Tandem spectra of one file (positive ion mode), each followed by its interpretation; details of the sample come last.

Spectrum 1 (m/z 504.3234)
319.1094:7[C17H20O4P+] 375.1719:100[C21H28O4P+] 431.2341:70[C25H36O4P+] 487.2970:24[C29H44O4P+]
-> Tentative composition C29H47NO4P+. It comes off at 5.2 min.
Chance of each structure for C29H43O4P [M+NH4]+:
CC(C)(C)c1cc2c(c(C(C)(C)C)c1)OP(=O)(O)Oc1c(cc(C(C)(C)C)cc1C(C)(C)C)C2 47%
not listed 53%

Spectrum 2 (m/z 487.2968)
263.0454:1 318.8565:2 319.1092:18[C17H20O4P+] 320.8544:5 328.8529:1 330.8503:2 375.1721:100[C21H28O4P+] 431.2344:16[C25H36O4P+]
-> [M+H]+ of C29H43O4P; best candidate, uncertain: CC(C)(C)c1cc2c(c(C(C)(C)C)c1)OP(=O)(O)Oc1c(cc(C(C)(C)C)cc1C(C)(C)C)C2. Likely class: Organic phosphoric acids and derivatives. It comes off at 5.2 min.
Chance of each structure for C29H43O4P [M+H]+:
CC(C)(C)c1cc2c(c(C(C)(C)C)c1)OP(=O)(O)Oc1c(cc(C(C)(C)C)cc1C(C)(C)C)C2 52%
not listed 48%

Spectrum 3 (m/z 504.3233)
319.1094:7[C17H20O4P+] 375.1722:100[C21H28O4P+] 431.2345:70[C25H36O4P+] 487.2975:21[C29H44O4P+]
-> Tentative composition C29H47NO4P+. It comes off at 5.8 min.
Chance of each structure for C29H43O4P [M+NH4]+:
CC(C)(C)c1cc2c(c(C(C)(C)C)c1)OP(=O)(O)Oc1c(cc(C(C)(C)C)cc1C(C)(C)C)C2 47%
not listed 53%

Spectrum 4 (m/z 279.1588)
95.0850:1 123.1158:1 149.0234:100[C8H5O3+] 167.0499:1 229.9239:18 239.9035:2 239.9214:7 249.9021:2 261.1851:5 279.1551:2
-> Ion C16H23O4+, likely [M+H]+ of C16H22O4; structure open. Likely class: Benzene and substituted derivatives. This scan alone may not settle the call. It comes off at 5.8 min.
Chance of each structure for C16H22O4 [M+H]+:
Dibutyl phthalate, CCCCOC(=O)c1ccccc1C(=O)OCCCC 27%
Octyl hydrogen phthalate, CCCCCCCCOC(=O)c1ccccc1C(=O)O 8%
Diisobutyl phthalate, CC(C)COC(=O)c1ccccc1C(=O)OCC(C)C 7%
MEHP, CCCCC(CC)COC(=O)c1ccccc1C(=O)O 7%
not listed 51%

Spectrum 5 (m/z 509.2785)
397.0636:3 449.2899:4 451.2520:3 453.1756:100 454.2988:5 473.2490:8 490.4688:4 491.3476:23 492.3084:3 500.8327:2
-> Composition C29H43NaO4P+; not identified further. This ion alone may not settle the call. Much of the strong signal is not assigned to this ion. It comes off at 5.9 min.

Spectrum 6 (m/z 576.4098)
121.0648:27[C8H9O+] 133.0860:100[C6H13O3+] 147.0804:15[C10H11O+] 165.0910:41[C10H13O2+] 177.1121:31[C8H17O4+] 209.1175:18[C12H17O3+] 233.1900:54[C16H25O+] 277.2162:97[C18H29O2+] 321.2416:11 447.2587:14[C22H39O9+]
-> [M+NH4]+ of C30H54O9; best candidate, uncertain: Anapoe-X-114, CC(C)(C)CC(C)(C)c1ccc(OCCOCCOCCOCCOCCOCCOCCOCCO)cc1. Likely class: Benzene and substituted derivatives. It comes off at 5.9 min.
Chance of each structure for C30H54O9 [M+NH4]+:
Anapoe-X-114, CC(C)(C)CC(C)(C)c1ccc(OCCOCCOCCOCCOCCOCCOCCOCCO)cc1 61%
not listed 39%

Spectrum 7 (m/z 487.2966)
263.0464:1 319.1094:18[C17H20O4P+] 375.1723:100[C21H28O4P+] 431.2346:17[C25H36O4P+] 487.2988:1[precursor]
-> [M+H]+ of C29H43O4P; best candidate, uncertain: CC(C)(C)c1cc2c(c(C(C)(C)C)c1)OP(=O)(O)Oc1c(cc(C(C)(C)C)cc1C(C)(C)C)C2. Likely class: Organic phosphoric acids and derivatives. It comes off at 6.0 min.
Chance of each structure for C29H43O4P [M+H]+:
CC(C)(C)c1cc2c(c(C(C)(C)C)c1)OP(=O)(O)Oc1c(cc(C(C)(C)C)cc1C(C)(C)C)C2 54%
CC(C)(C)c1ccc2c(C(C)(C)C)c1Cc1c(C(C)(C)C)ccc(c1C(C)(C)C)OP(=O)(O)O2 4%
COP1(=O)Oc2c(cc(C(C)(C)C)cc2C(C)(C)C)-c2cc(C(C)(C)C)cc(C(C)(C)C)c2O1 4%
CC(C)(C)c1cc2c(c(C(C)(C)C)c1)Cc1c(cc(C(C)(C)C)cc1C(C)(C)C)OP(=O)(O)O2 4%
not listed 34%

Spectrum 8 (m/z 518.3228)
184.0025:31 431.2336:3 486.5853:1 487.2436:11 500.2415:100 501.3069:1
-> Composition C26H49NO7P+; not identified further. This scan alone may not settle the call. Much of the strong signal is not assigned to this ion. It comes off at 6.1 min.

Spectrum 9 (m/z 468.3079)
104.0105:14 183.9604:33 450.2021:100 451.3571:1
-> Composition C22H47NO7P+; not identified further. This scan alone may not settle the call. Much of the strong signal is not assigned to this ion. It comes off at 6.1 min.

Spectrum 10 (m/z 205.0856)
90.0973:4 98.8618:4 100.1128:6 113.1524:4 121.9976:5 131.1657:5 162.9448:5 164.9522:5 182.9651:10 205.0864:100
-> Tentative composition C12H13O3+. This scan alone may not settle the call. It comes off at 6.2 min.

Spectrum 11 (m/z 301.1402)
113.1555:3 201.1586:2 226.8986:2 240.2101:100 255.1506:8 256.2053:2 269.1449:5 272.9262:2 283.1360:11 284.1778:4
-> Composition C16H22NaO4+; not identified further. This ion alone may not settle the call. Much of the strong signal is not assigned to this ion. It comes off at 6.2 min.

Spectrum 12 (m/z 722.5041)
121.0647:11[C8H9O+] 131.0703:10[C6H11O3+] 133.0859:100[C6H13O3+] 147.0803:9[C10H11O+] 165.0909:18[C10H13O2+] 177.1120:31[C8H17O4+] 209.1175:9[C12H17O3+] 247.2056:44[C17H27O+] 273.2211:10[C19H29O+] 291.2319:82[C19H31O2+]
-> [M+NH4]+ of C37H68O12; a weak lead is CCCCCCCCCc1ccc(OCCOCCOCCOCCOCCOCCOCCOCCOCCOCCOCCO)cc1 or something close to it. Likely class: Phenol ethers. It comes off at 6.4 min.
Chance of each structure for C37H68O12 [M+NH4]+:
CCCCCCCCCc1ccc(OCCOCCOCCOCCOCCOCCOCCOCCOCCOCCOCCO)cc1 39%
CCCCCCC(C)(C)c1ccc(OCCOCCOCCOCCOCCOCCOCCOCCOCCOCCOCCO)cc1 5%
CCC(C)CCC(CC)c1ccc(OCCOCCOCCOCCOCCOCCOCCOCCOCCOCCOCCO)cc1 5%
CCCCCC(C)(CC)c1ccc(OCCOCCOCCOCCOCCOCCOCCOCCOCCOCCOCCO)cc1 4%
not listed 47%

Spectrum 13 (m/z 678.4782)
121.0648:13[C8H9O+] 133.0859:100[C6H13O3+] 147.0806:11[C10H11O+] 165.0912:22[C10H13O2+] 177.1122:30[C8H17O4+] 184.0733:10[C9H12O4+•] 209.1174:11[C12H17O3+] 247.2057:41[C17H27O+] 291.2320:82[C19H31O2+] 335.2578:11[C21H35O3+]
-> [M+NH4]+ of C35H64O11; a weak lead is CCCCCCCCCc1ccc(OCCOCCOCCOCCOCCOCCOCCOCCOCCOCCO)cc1 or something close to it. Likely class: Phenol ethers. It comes off at 6.5 min.
Chance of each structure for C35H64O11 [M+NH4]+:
CCCCCCCCCc1ccc(OCCOCCOCCOCCOCCOCCOCCOCCOCCOCCO)cc1 34%
CC(C)CC(C)CC(C)c1ccc(OCCOCCOCCOCCOCCOCCOCCOCCOCCOCCO)cc1 6%
CCC(C)CCC(CC)c1ccc(OCCOCCOCCOCCOCCOCCOCCOCCOCCOCCO)cc1 6%
CCCCCCC(C)(C)c1ccc(OCCOCCOCCOCCOCCOCCOCCOCCOCCOCCO)cc1 4%
CC(C)CCCCCCc1ccc(OCCOCCOCCOCCOCCOCCOCCOCCOCCOCCO)cc1 3%
not listed 47%

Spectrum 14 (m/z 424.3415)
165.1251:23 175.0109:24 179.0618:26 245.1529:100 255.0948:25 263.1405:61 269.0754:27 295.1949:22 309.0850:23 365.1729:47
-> Tentative composition C25H46NO4+. This scan alone may not settle the call. Much of the strong signal is not assigned to this ion. It comes off at 6.6 min.

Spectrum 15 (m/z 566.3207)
104.1069:6[C5H14NO+] 146.9818:54[C2H5NaO4P+] 203.1796:1 361.2738:15[C23H37O3+] 383.2556:25 507.2485:100[C25H41NaO7P+] 566.3218:22[precursor]
-> Probably LPC 20:4, C28H50NO7P, as [M+Na]+. It comes off at 6.6 min.

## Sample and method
Instrument: LTQ Velos ETD
Method: LC-MS/MS lipidomics positive mode
Run type: pooled QC
Study: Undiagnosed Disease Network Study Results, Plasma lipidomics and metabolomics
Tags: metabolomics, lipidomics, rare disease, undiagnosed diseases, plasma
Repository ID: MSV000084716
